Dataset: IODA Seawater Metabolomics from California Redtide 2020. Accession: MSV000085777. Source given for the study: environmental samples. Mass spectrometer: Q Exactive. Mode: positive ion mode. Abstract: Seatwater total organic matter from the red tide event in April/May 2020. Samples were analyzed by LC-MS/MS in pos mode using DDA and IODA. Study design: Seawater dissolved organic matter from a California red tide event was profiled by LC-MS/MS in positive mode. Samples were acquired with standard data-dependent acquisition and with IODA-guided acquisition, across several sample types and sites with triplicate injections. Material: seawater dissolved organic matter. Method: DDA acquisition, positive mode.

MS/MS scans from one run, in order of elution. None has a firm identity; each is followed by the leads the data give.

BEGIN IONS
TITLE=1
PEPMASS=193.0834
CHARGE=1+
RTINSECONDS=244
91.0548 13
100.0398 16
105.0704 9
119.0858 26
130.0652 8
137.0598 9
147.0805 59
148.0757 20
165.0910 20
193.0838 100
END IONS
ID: C9H14NaO3+; most likely C9H14O3 as [M+Na]+. No structure assigned.

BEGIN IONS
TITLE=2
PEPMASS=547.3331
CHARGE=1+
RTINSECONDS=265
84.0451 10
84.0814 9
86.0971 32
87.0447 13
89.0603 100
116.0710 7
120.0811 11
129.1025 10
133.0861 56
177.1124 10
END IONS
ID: By mass alone: 129.1025 C6H13N2O+, 120.0811 C8H10N+, 116.0710 C5H10NO2+, 89.0603 C4H9O2+, 87.0447 C4H7O2+, 86.0971 C5H12N+, 84.0814 C5H10N+, 84.0451 C4H6NO+.

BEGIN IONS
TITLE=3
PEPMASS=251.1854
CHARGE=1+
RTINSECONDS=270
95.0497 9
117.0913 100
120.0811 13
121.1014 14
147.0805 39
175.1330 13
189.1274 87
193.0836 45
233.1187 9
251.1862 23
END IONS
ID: By mass alone: 120.0811 C8H10N+, 117.0913 C6H13O2+.

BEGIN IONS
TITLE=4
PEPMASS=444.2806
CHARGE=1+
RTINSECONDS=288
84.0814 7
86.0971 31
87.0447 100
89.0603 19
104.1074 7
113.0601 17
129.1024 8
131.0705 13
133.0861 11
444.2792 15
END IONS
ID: The ion is C19H42NO10+. This scan alone may not settle the call. Estimated probability 0.90.
Peaks: 87.0447: C4H7O2+ | 89.0603: C4H9O2+ | 113.0601: C6H9O2+ | 131.0705: C6H11O3+ | 444.2792: C19H42NO10+ (precursor)

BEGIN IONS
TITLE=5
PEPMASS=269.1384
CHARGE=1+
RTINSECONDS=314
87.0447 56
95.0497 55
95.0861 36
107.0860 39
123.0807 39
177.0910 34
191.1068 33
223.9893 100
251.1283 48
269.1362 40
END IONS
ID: The ion is C14H21O5+. Estimated probability 0.98.
Peaks: 87.0447: C4H7O2+ | 95.0497: C6H7O+ | 95.0861: C7H11+ | 107.0860: C8H11+ | 177.0910: C11H13O2+ (loss of C3H8O3) | 191.1068: C12H15O2+ (loss of C2H6O3) | 251.1283: C14H19O4+ (loss of H2O) | 269.1362: C14H21O5+ (precursor)

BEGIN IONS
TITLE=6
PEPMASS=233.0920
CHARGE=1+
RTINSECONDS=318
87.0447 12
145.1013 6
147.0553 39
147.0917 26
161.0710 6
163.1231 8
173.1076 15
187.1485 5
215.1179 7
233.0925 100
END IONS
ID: C12H13N2O3+; most likely C12H12N2O3 as [M+H]+. No structure assigned. This scan alone may not settle the call. Estimated probability 0.91.
Peaks: 87.0447: C4H7O2+ | 147.0553: C8H7N2O+ (loss of C4H6O2) | 147.0917: C9H11N2+ (loss of C3H2O3) | 161.0710: C9H9N2O+ (loss of C3H4O2) | 233.0925: C12H13N2O3+ (precursor)
Chance of each structure for C12H12N2O3 [M+H]+: methyl 3-(4-oxoquinazolin-3-yl)propanoate, COC(=O)CCn1cnc2ccccc2c1=O (0.21) | other (0.79)

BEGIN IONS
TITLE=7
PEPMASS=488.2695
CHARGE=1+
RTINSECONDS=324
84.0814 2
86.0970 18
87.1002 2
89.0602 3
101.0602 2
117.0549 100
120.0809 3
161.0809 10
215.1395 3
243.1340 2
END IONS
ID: Tentatively COC(=O)COCCOCCOCCOCCOCCOCCOCCOCC(=O)OC or a related isomer (C20H38O12, [M+NH4]+). Estimated probability 0.50.
Peaks: 117.0549: C5H9O3+ | 161.0809: C7H13O4+
Chance of each structure for C20H38O12 [M+NH4]+: COC(=O)COCCOCCOCCOCCOCCOCCOCCOCC(=O)OC (0.10) | O=C(O)CCOCCOCCOCCOCCOCCOCCOCCOCCC(=O)O (0.09) | other (0.81)

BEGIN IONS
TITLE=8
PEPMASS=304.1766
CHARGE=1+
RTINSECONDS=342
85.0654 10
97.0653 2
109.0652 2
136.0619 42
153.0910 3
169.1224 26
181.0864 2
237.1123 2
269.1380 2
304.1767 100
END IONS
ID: Tentative formulas, best first: C15H22N5O2+, score 0.11. By mass alone: 169.1224 C10H17O2+, 136.0619 C5H6N5+, 109.0652 C7H9O+, 97.0653 C6H9O+, 85.0654 C5H9O+.

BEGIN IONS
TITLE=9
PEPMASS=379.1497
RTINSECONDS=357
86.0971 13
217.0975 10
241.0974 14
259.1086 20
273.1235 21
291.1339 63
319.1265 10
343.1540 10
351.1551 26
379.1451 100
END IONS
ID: Tentative formulas, best first: C18H23N2O7+, score 0.49. Losses from the precursor: CO to 351.1551, C6H10O5 to 217.0975. By mass alone: 86.0971 C5H12N+.

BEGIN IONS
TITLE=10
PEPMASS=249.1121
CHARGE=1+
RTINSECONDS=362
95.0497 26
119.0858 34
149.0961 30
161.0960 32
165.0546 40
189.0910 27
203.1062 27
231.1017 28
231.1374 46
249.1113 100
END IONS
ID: The ion is C14H17O4+. Estimated probability 0.99.
Peaks: 95.0497: C6H7O+ | 119.0858: C9H11+ | 149.0961: C10H13O+ | 161.0960: C11H13O+ (loss of C3H4O3) | 165.0546: C9H9O3+ (loss of C5H8O) | 189.0910: C12H13O2+ (loss of C2H4O2) | 203.1062: C13H15O2+ (loss of CH2O2) | 231.1017: C14H15O3+ (loss of H2O) | 249.1113: C14H17O4+ (precursor)

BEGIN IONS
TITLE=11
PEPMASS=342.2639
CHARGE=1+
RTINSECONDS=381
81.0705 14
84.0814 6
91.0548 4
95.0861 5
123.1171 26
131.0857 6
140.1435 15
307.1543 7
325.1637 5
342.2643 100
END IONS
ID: The ion is C19H36NO4+. This scan alone may not settle the call. Estimated probability 0.91.
Peaks: 81.0705: C6H9+ | 84.0814: C5H10N+ | 91.0548: C7H7+ | 95.0861: C7H11+ | 123.1171: C9H15+ | 140.1435: C9H18N+ | 342.2643: C19H36NO4+ (precursor)

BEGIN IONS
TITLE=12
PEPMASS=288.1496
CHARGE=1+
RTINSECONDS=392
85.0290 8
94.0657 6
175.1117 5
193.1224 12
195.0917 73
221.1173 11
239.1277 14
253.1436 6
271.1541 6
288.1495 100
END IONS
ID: Tentatively C.I. Basic Red 9, N=C1C=CC(=C(c2ccc(N)cc2)c2ccc(N)cc2)C=C1 or a related isomer (C19H17N3, [M+H]+). Estimated probability 0.59.
Peaks: 94.0657: C6H8N+ | 195.0917: C13H11N2+ (loss of C6H7N) | 288.1495: C19H18N3+ (precursor)
Chance of each structure for C19H17N3 [M+H]+: C.I. Basic Red 9, N=C1C=CC(=C(c2ccc(N)cc2)c2ccc(N)cc2)C=C1 (0.23) | Triphenylguanidine, c1ccc(N=C(Nc2ccccc2)Nc2ccccc2)cc1 (0.06) | N=C1C=CC(=C(c2cccc(N)c2)c2cccc(N)c2)C=C1 (0.04) | other (0.67)

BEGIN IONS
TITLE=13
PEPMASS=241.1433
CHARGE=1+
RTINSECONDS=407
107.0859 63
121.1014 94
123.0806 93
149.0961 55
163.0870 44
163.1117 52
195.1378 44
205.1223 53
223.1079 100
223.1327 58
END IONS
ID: C13H21O4+; most likely C13H20O4 as [M+H]+. No structure assigned. Estimated probability 0.78.
Peaks: 107.0859: C8H11+ | 149.0961: C10H13O+ (loss of C3H8O3) | 163.1117: C11H15O+ (loss of C2H6O3) | 195.1378: C12H19O2+ (loss of CH2O2) | 205.1223: C13H17O2+ (loss of 2 H2O) | 223.1327: C13H19O3+ (loss of H2O)

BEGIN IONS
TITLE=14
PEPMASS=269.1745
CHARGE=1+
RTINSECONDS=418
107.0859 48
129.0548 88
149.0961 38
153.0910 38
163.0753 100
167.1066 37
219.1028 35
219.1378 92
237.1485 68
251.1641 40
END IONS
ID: The ion is C15H25O4+. Estimated probability 0.99.
Peaks: 107.0859: C8H11+ | 129.0548: C6H9O3+ | 149.0961: C10H13O+ | 153.0910: C9H13O2+ | 167.1066: C10H15O2+ | 219.1378: C14H19O2+ (loss of CH6O2) | 237.1485: C14H21O3+ (loss of CH4O) | 251.1641: C15H23O3+ (loss of H2O)

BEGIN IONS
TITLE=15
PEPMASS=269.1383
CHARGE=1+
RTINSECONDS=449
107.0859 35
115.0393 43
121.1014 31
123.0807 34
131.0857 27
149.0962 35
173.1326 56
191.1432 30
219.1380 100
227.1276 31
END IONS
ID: The ion is C14H21O5+. Estimated probability 0.99.
Peaks: 107.0859: C8H11+ | 115.0393: C5H7O3+ | 149.0962: C10H13O+ | 173.1326: C13H17+ (loss of CH4O5) | 191.1432: C13H19O+ (loss of CH2O4) | 227.1276: C12H19O4+ (loss of C2H2O)

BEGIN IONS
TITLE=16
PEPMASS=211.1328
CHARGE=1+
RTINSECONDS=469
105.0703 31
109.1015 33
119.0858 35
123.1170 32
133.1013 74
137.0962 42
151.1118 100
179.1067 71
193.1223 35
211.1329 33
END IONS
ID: Losses from the precursor: H2O to 193.1223, CH4O to 179.1067, C2H4O2 to 151.1118. By mass alone: 151.1118 C10H15O+, 137.0962 C9H13O+, 123.1170 C9H15+, 119.0858 C9H11+, 109.1015 C8H13+, 105.0703 C8H9+.

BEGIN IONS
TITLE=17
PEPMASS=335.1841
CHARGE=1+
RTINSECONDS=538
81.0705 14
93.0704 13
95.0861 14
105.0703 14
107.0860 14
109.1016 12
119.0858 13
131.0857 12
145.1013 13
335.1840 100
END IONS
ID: The ion is C19H27O5+. This scan alone may not settle the call. Estimated probability 0.97.
Peaks: 81.0705: C6H9+ | 93.0704: C7H9+ | 95.0861: C7H11+ | 105.0703: C8H9+ | 107.0860: C8H11+ | 109.1016: C8H13+ | 119.0858: C9H11+ | 335.1840: C19H27O5+ (precursor)

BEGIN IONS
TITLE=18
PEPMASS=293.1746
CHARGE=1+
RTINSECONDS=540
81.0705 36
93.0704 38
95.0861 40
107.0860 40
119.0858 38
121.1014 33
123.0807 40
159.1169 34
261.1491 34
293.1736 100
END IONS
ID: The ion is C17H25O4+. This scan alone may not settle the call. Estimated probability 0.98.
Peaks: 81.0705: C6H9+ | 93.0704: C7H9+ | 95.0861: C7H11+ | 107.0860: C8H11+ | 119.0858: C9H11+ | 159.1169: C12H15+ | 261.1491: C16H21O3+ (loss of CH4O) | 293.1736: C17H25O4+ (precursor)

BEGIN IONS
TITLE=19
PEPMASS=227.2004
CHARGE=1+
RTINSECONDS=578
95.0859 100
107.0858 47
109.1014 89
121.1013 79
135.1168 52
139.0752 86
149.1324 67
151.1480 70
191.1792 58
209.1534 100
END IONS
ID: C14H27O2+; most likely C14H26O2 as [M+H]+. No structure assigned. Estimated probability 0.95.
Peaks: 95.0859: C7H11+ | 107.0858: C8H11+ | 109.1014: C8H13+ | 149.1324: C11H17+ (loss of C3H10O2) | 151.1480: C11H19+ (loss of C3H8O2) | 191.1792: C14H23+ (loss of 2 H2O)

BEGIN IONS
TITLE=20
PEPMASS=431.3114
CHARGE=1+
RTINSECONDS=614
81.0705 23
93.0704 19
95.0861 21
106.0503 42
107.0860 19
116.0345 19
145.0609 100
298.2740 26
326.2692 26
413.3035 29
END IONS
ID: C22H43N2O6+; most likely C22H42N2O6 as [M+H]+. No structure assigned. Class: Carboxylic acids and derivatives. This scan alone may not settle the call. Estimated probability 0.92.
Peaks: 81.0705: C6H9+ | 93.0704: C7H9+ | 95.0861: C7H11+ | 106.0503: C3H8NO3+ | 107.0860: C8H11+ | 116.0345: C4H6NO3+ | 145.0609: C5H9N2O3+ | 298.2740: C18H36NO2+ | 326.2692: C19H36NO3+

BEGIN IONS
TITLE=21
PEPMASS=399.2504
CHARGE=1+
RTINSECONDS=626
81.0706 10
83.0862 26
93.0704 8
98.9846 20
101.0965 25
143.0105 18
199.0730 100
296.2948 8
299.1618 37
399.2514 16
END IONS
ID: [M+H]+ of C18H39O7P, probably Tri(butoxyethyl)phosphate, CCCCOCCOP(=O)(OCCOCCCC)OCCOCCCC. Estimated probability 0.87.
Peaks: 81.0706: C6H9+ | 83.0862: C6H11+ | 93.0704: C7H9+ | 98.9846: H4O4P+ | 101.0965: C6H13O+ (*CCOCCCC) | 143.0105: C2H8O5P+ | 199.0730: C6H16O5P+ | 299.1618: C12H28O6P+ (*OP(=O)(OCCOCCCC)OCCOCCCC) | 399.2514: C18H40O7P+ (precursor)
Chance of each structure for C18H39O7P [M+H]+: Tri(butoxyethyl)phosphate, CCCCOCCOP(=O)(OCCOCCCC)OCCOCCCC (0.87) | other (0.13)

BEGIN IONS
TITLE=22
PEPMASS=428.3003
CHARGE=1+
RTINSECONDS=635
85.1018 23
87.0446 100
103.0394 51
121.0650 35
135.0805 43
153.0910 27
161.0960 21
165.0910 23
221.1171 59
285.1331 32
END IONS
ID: Tentatively 2-[2-[2-[2-(4-nonylphenoxy)ethoxy]ethoxy]ethoxy]acetic acid, CCCCCCCCCc1ccc(OCCOCCOCCOCC(=O)O)cc1 or a related isomer (C23H38O6, [M+NH4]+). Estimated probability 0.51.
Peaks: 85.1018: C6H13+ | 87.0446: C4H7O2+ | 103.0394: C4H7O3+ | 121.0650: C8H9O+ | 153.0910: C9H13O2+ | 161.0960: C11H13O+ | 165.0910: C10H13O2+ | 221.1171: C13H17O3+ | 285.1331: C14H21O6+
Chance of each structure for C23H38O6 [M+NH4]+: 2-[2-[2-[2-(4-nonylphenoxy)ethoxy]ethoxy]ethoxy]acetic acid, CCCCCCCCCc1ccc(OCCOCCOCCOCC(=O)O)cc1 (0.13) | CCC(C)CCC(CC)c1ccc(OCCOCCOCCOCC(=O)O)cc1 (0.04) | other (0.83)

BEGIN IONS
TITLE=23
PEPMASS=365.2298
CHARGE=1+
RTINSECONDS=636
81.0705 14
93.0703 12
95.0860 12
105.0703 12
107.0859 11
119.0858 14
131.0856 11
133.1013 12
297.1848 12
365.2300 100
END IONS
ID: C19H34NaO5+; most likely C19H34O5 as [M+Na]+. No structure assigned. Another ion of the same compound would help confirm this. Estimated probability 0.78.
Peaks: 81.0705: C6H9+ | 93.0703: C7H9+ | 95.0860: C7H11+ | 105.0703: C8H9+ | 107.0859: C8H11+ | 119.0858: C9H11+ | 365.2300: C19H34NaO5+ (precursor)

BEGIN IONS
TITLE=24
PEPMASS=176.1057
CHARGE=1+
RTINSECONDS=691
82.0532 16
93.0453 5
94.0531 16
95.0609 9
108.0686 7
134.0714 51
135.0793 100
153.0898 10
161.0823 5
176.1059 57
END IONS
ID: By mass alone: 134.0714 C7H8N3+.

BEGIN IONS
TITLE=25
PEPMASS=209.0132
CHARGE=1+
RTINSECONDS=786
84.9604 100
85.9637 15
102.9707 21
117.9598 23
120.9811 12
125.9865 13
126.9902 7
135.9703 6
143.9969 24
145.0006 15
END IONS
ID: Likely inorganic or metal-containing ion. Estimated probability 0.80.

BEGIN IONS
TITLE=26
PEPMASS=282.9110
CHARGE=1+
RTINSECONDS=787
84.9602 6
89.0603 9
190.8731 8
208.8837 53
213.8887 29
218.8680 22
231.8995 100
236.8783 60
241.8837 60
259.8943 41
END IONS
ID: Likely inorganic or metal-containing ion. Estimated probability 0.80.

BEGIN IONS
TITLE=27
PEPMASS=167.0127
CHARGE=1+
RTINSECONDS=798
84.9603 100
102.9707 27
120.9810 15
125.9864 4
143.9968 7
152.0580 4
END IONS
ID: Likely inorganic or metal-containing ion. Estimated probability 0.80.

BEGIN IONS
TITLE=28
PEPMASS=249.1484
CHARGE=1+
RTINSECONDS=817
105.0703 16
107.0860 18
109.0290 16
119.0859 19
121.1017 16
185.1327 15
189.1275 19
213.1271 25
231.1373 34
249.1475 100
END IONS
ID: C15H21O3+; most likely C15H20O3 as [M+H]+. No structure assigned. Estimated probability 0.79.
Peaks: 105.0703: C8H9+ | 107.0860: C8H11+ | 109.0290: C6H5O2+ | 119.0859: C9H11+ | 185.1327: C14H17+ (loss of CH2O2 + H2O) | 189.1275: C13H17O+ (loss of C2H4O2) | 213.1271: C15H17O+ (loss of 2 H2O) | 249.1475: C15H21O3+ (precursor)

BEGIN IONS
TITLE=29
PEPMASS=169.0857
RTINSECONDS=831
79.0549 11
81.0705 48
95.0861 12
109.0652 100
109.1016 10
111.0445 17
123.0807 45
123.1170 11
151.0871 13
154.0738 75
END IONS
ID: C9H13O3+; most likely C9H12O3 as [M+H]+. No structure assigned. Estimated probability 0.84.
Peaks: 79.0549: C6H7+ (loss of C3H6O3) | 81.0705: C6H9+ (loss of C3H4O3) | 95.0861: C7H11+ (loss of C2H2O3) | 109.0652: C7H9O+ (loss of C2H4O2) | 111.0445: C6H7O2+ (loss of C3H6O)
